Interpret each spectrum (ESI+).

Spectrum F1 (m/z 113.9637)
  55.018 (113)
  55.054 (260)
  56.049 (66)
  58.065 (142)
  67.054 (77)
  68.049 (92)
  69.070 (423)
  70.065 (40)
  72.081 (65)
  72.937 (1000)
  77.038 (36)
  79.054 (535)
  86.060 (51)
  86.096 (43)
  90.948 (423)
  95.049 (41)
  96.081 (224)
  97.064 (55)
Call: Likely iron adduct ion: FeC2H4NO+. A better scan would help confirm this. Eluted at 6.5 min.

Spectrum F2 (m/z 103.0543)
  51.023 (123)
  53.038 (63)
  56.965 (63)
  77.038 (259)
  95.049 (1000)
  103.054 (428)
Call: Ion formula C8H7+; adduct and structure open. Much of the strong signal is not assigned to this ion. Eluted at 6.5 min.

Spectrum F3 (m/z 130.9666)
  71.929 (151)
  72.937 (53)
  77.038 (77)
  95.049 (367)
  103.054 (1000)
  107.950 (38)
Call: Likely inorganic or metal-containing ion. A better scan would help confirm this. Eluted at 6.5 min.

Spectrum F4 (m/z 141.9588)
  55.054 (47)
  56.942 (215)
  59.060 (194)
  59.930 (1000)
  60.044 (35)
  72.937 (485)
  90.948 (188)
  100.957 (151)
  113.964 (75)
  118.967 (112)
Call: Likely inorganic or metal-containing ion. Eluted at 6.6 min.

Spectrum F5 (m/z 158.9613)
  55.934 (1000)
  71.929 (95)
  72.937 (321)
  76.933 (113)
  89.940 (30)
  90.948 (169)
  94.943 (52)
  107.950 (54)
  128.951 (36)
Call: Likely inorganic or metal-containing ion. Eluted at 6.6 min.

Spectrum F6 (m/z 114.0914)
  55.018 (93) [C3H3O+ (C3H9N lost)]
  55.054 (270) [C4H7+ (C2H5NO lost)]
  55.934 (31)
  56.049 (67) [C3H6N+ (C3H6O lost)]
  58.065 (179) [C3H8N+ (C3H4O lost)]
  67.054 (83) [C5H7+ (CH5NO lost)]
  68.049 (88) [C4H6N+ (C2H6O lost)]
  69.070 (413) [C5H9+ (CH3NO lost)]
  70.065 (52) [C4H8N+ (C2H4O lost)]
  72.081 (71) [C4H10N+ (C2H2O lost)]
  72.937 (1000)
  79.054 (586) [C6H7+ (H2O + NH3 lost)]
  86.060 (67) [C4H8NO+ (C2H4 lost)]
  86.096 (41) [C5H12N+ (CO lost)]
  90.947 (474)
  95.049 (47)
  96.081 (228) [C6H10N+ (H2O lost)]
  97.064 (68) [C6H9O+ (NH3 lost)]
  114.091 (669) [precursor]
Call: Likely formula C6H11NO ([M+H]+, ion C6H12NO+). Eluted at 6.6 min.
Structure candidates, most likely first: 0.12 Caprolactam, OC1=NCCCCC1 as [M+H]+ | 0.04 Aminocaproic acid, NCCCCCC(=O)O as [M+H-H2O]+ | 0.04 Leucine, CC(C)CC(N)C(=O)O as [M+H-H2O]+ | 0.03 3-iminohexan-2-one, CCCC(=N)C(C)=O as [M+H]+ | 0.77 none of these

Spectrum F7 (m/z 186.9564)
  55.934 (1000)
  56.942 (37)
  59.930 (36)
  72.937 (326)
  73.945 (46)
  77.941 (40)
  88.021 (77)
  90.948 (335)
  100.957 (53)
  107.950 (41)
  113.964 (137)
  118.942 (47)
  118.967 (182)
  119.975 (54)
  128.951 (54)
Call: Likely inorganic or metal-containing ion. Eluted at 6.6 min.

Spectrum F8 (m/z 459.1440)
  103.055 (37)
  107.935 (38)
  123.044 (1000) [C7H7O2+]
  131.049 (117) [C9H7O+]
  137.024 (50) [C7H5O3+]
  145.065 (107) [C10H9O+]
  149.060 (97) [C9H9O2+]
  159.045 (38)
  161.060 (70) [C10H9O2+]
  163.039 (64) [C9H7O3+]
  163.076 (68) [C10H11O2+]
  173.060 (205) [C11H9O2+]
  175.039 (44) [C10H7O3+]
  175.075 (37)
  227.072 (40)
  239.071 (106)
  242.060 (57)
  247.078 (41)
  251.071 (51)
  251.105 (48)
  256.074 (101)
  257.082 (41) [C15H13O4+]
  265.088 (39)
  267.103 (142)
  269.082 (42)
  277.085 (38)
  295.097 (62)
  389.067 (69)
Call: Ion formula probably C27H23O7+. Eluted at 6.6 min.

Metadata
Organism or sample type: Piper
Acquired on: Orbitrap ID-X
Study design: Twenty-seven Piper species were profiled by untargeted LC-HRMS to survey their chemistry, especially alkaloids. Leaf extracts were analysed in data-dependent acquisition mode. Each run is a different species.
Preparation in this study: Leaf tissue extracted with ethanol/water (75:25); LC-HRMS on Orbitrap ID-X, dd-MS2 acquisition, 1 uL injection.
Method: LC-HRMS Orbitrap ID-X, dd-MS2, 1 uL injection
Extract: ethanol/water 75:25
Material: leaf
Title: Piper Plants LC-HRMS Screening
